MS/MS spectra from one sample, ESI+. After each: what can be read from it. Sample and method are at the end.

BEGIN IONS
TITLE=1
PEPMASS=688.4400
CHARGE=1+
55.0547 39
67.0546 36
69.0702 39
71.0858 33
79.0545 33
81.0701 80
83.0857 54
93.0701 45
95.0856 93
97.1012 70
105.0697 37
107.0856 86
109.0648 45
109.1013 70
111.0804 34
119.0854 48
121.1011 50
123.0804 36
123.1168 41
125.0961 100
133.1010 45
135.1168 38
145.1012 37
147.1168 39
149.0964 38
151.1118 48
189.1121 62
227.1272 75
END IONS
Fragments with one fitting formula: 149.0964 C10H13O+, 147.1168 C11H15+, 145.1012 C11H13+, 135.1168 C10H15+, 123.1168 C9H15+, 119.0854 C9H11+, 109.1013 C8H13+, 107.0856 C8H11+, 105.0697 C8H9+, 97.1012 C7H13+, 95.0856 C7H11+, 93.0701 C7H9+, 83.0857 C6H11+, 81.0701 C6H9+, 79.0545 C6H7+, 71.0858 C5H11+, 69.0702 C5H9+, 67.0546 C5H7+, 55.0547 C4H7+. Tentative formulas, best first: C39H62NO9+, score 0.28. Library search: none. Retention 314 s.

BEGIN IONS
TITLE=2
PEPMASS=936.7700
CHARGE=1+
57.0704 5 C4H9+
59.0496 10 C3H7O+
67.0546 2
81.0701 7 C6H9+
89.0599 2
93.0699 6 C7H9+
95.0855 8 C7H11+
99.0443 2
101.0597 2
105.0701 2
107.0856 6 C8H11+
109.1011 5 C8H13+
111.0804 2
121.1010 5
125.0962 4
133.1013 5
143.1070 2
145.1013 2
151.1122 5 C10H15O+
283.2628 100 C18H35O2+
284.2661 6
311.2937 90 C20H39O2+
312.2977 7
END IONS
[M+NH4]+ of C52H102O12; probably CCCCCCCCCCCCCCCCCC(=O)OCCOCCOCCOCCOCCOCCOCCOCCOCCOC(=O)CCCCCCCCCCCCCCC or a near isomer. Retention 388 s.
Structure candidates for C52H102O12 [M+NH4]+, most likely first: CCCCCCCCCCCCCCCCCC(=O)OCCOCCOCCOCCOCCOCCOCCOCCOCCOC(=O)CCCCCCCCCCCCCCC (72%); something else (28%)

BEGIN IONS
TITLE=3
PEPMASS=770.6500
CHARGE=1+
57.0704 16 C4H9+
59.0496 24 C3H7O+
69.0702 28 C5H9+
71.0858 16 C5H11+
81.0701 60 C6H9+
83.0858 23 C6H11+
93.0699 20 C7H9+
95.0856 100 C7H11+
97.1013 37 C7H13+
105.0700 17 C8H9+
107.0855 42 C8H11+
109.1013 79 C8H13+
119.0859 25 C9H11+
121.1011 42
123.1167 48 C9H15+
125.0961 38
133.1014 27
135.1169 43 C10H15+
137.1326 22 C10H17+
147.1168 34 C11H15+
149.1325 52 C11H17+
163.1482 38 C12H19+
175.1480 21 C13H19+
177.1638 22 C13H21+
189.1122 87 C9H17O4+
203.1797 44 C15H23+
313.1999 44 C17H29O5+
423.3964 31 C31H51+
END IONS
Tentative composition C45H88NO8+. Retention 394 s.

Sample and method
Sample origin: Homo sapiens
Acquired on: Q Exactive
Sample: material: anal region; extract: ethanol-water (9:1); method: C18 positive ESI, Q Exactive; clinical group: healthy
Title: Amerindians UrbanizationGradient
Repository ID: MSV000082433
